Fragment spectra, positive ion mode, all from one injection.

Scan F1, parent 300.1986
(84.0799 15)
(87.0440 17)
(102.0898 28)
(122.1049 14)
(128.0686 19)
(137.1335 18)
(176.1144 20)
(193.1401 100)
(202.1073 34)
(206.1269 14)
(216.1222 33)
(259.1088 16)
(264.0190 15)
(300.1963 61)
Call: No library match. No confident formula. Small ions: 87.0440 C4H7O2+. tR 2.2 min.

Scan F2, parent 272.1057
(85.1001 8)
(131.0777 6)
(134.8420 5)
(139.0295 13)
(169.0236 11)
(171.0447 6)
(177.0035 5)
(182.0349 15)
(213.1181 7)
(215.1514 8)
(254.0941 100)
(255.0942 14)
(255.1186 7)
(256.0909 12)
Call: Likely formula C13H18ClNO3 ([M+H]+, ion C13H19ClNO3+). This scan alone may not settle the call. tR 2.2 min.
Fragment ions: 254.0941: C13H17ClNO2+ loss of H2O; 139.0295: C8H8Cl+; 85.1001: C6H13+

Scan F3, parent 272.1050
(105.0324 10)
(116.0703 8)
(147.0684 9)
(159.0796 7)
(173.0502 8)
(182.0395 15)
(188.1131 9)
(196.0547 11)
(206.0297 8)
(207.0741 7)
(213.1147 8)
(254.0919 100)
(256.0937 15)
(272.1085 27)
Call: Tentative composition C13H19ClNO3+. tR 2.2 min.

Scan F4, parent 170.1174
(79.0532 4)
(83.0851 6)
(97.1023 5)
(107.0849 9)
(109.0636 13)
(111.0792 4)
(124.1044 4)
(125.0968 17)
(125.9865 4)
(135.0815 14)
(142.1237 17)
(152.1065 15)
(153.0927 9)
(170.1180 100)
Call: The ion is C9H16NO2+. tR 2.3 min.

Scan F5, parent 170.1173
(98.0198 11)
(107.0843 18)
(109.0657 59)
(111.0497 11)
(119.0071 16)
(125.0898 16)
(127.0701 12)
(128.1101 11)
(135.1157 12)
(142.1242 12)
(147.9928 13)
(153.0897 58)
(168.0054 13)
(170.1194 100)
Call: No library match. No confident formula. Losses from the precursor: NH3 to 153.0897. tR 2.3 min.

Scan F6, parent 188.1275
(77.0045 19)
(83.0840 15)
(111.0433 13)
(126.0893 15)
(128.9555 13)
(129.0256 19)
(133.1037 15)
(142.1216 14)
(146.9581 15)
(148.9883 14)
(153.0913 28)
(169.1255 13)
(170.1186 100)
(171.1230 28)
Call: The ion is C9H18NO3+. This scan alone may not settle the call. Much of the strong signal is not assigned to this ion. tR 2.3 min.

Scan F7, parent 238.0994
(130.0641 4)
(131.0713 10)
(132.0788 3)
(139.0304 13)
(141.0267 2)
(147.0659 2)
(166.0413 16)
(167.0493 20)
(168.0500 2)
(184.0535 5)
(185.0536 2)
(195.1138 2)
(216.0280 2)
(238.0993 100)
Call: [M+H-H2O]+ of C13H18ClNO2; best candidate, uncertain: Radafaxine, CC1NC(C)(C)COC1(O)c1cccc(Cl)c1. Likely class: Oxazinanes. This scan alone may not settle the call. tR 2.4 min.
Structure candidates for C13H18ClNO2 [M+H-H2O]+, most likely first: Radafaxine, CC1NC(C)(C)COC1(O)c1cccc(Cl)c1: 63%; hydroxybupropion, CC(NC(C)(C)CO)C(=O)c1cccc(Cl)c1: 21%; not listed: 16%
Fragment ions: 238.0993: C13H17ClNO+ (precursor); 167.0493: C9H10ClN+•; 166.0413: C9H9ClN+ loss of C4H8O; 139.0304: C8H8Cl+ loss of C5H9NO; 130.0641: C9H8N+

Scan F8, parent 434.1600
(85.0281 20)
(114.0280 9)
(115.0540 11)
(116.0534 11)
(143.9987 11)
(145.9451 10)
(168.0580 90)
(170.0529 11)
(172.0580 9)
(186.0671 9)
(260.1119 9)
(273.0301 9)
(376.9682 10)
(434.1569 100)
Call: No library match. No confident formula. Small ions: 115.0540 C9H7+, 85.0281 C4H5O2+. tR 2.4 min.

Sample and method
Organism or sample type: Homo sapiens
Mass spectrometer: maXis 4G
Preparation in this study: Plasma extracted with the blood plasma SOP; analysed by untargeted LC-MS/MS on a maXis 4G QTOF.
Clinical group: liver cirrhosis
Material: blood plasma
Dataset: Nobel twin study blood plasma
